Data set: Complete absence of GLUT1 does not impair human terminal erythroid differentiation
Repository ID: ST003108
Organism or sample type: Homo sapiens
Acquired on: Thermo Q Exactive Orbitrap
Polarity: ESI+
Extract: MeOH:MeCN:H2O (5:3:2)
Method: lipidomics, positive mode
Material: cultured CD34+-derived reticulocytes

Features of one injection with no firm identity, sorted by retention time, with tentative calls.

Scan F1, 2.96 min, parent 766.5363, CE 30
55.055 109 C4H7+,
57.071 129 C4H9+,
67.055 281 C5H7+,
69.071 255 C5H9+,
71.086 90 C5H11+,
79.055 171 C6H7+,
81.071 375 C6H9+,
83.086 256 C6H11+,
91.055 261 C7H7+,
93.070 205 C7H9+,
95.086 423 C7H11+,
97.102 167 C7H13+,
105.070 192 C8H9+,
107.086 148 C8H11+,
109.101 208 C8H13+,
111.117 73 C8H15+,
117.070 90 C9H9+,
119.086 225 C9H11+,
121.101 212 C9H13+,
123.117 76 C9H15+,
131.085 118 C10H11+,
133.101 169 C10H13+,
135.117 171 C10H15+,
184.073 777 C5H15NO4P+,
203.179 141 C15H23+,
265.252 77,
339.289 793 C21H39O3+,
625.518 1000
Call: Composition C43H77NO8P+; not identified further. Class: Glycerophospholipids.

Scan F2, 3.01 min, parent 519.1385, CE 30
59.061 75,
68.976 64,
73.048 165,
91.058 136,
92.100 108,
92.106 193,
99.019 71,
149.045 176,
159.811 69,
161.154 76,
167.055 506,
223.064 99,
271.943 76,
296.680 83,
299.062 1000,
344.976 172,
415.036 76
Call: Likely siloxane background ion.

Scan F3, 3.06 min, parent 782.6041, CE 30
86.097 102 C5H12N+,
184.073 1000 C5H15NO4P+
Call: Best ion formula, uncertain: C45H85NO7P+.

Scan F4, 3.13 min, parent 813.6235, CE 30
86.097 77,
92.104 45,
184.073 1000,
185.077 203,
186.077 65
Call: Tentatively the lipid PC 38:3 (C46H86NO8P, [M+H]+). What was isolated is the M+1 isotope of that ion.

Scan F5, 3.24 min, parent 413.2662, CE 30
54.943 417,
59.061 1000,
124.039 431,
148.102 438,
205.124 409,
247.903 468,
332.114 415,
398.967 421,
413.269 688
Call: Best ion formula, uncertain: C24H38NaO4+. A better scan would help confirm this. Some main peaks are unassigned, so the spectrum may be mixed.

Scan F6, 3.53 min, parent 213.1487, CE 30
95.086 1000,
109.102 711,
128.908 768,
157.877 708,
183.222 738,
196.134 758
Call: Best ion formula, uncertain: C12H21O3+. Some main peaks are unassigned, so the spectrum may be mixed. The spectrum may be mixed.

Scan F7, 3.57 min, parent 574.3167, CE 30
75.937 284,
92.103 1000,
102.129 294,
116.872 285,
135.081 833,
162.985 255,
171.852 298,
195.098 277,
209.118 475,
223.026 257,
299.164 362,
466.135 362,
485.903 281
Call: Composition C35H44NO6+; not identified further. A better scan would help confirm this. Some main peaks are unassigned, so the spectrum may be mixed.

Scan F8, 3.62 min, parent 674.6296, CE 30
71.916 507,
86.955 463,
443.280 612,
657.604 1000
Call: Likely inorganic or metal-containing ion.

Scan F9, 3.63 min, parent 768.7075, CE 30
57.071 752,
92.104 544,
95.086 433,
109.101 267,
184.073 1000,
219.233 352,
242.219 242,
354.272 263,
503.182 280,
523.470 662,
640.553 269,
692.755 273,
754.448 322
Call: Unassigned.

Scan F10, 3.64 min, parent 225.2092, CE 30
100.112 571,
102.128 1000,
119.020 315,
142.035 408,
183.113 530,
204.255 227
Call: Unassigned. The spectrum may be mixed.

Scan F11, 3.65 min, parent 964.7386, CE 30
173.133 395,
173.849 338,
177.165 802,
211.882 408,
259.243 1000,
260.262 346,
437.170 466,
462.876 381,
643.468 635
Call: Best ion formula, uncertain: C63H98NO6+.

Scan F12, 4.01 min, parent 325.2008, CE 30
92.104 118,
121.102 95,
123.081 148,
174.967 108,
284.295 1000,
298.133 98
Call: No confident match or formula. The spectrum may be mixed.

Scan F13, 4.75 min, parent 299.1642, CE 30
92.101 240,
92.105 278,
95.035 134,
135.081 146 C9H11O+,
139.138 133,
225.127 1000 C16H17O+ (C3H6O2 lost),
230.276 161,
264.898 136,
299.166 180 C19H23O3+ precursor
Call: Composition C19H23O3+; not identified further. A better scan would help confirm this. The spectrum may be mixed.

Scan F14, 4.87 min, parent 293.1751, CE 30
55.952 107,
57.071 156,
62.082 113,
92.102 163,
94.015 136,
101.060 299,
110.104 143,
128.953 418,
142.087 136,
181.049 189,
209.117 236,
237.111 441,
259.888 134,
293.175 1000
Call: Best ion formula, uncertain: C17H25O4+. A better scan would help confirm this.

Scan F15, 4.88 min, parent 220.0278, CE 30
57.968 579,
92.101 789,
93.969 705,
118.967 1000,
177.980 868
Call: Likely inorganic or metal-containing ion.

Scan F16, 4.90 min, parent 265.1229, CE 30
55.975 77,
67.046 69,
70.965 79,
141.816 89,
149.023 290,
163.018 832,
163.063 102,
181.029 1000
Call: Formula candidates: C18H17O2+, score 0.63. The spectrum may be mixed.
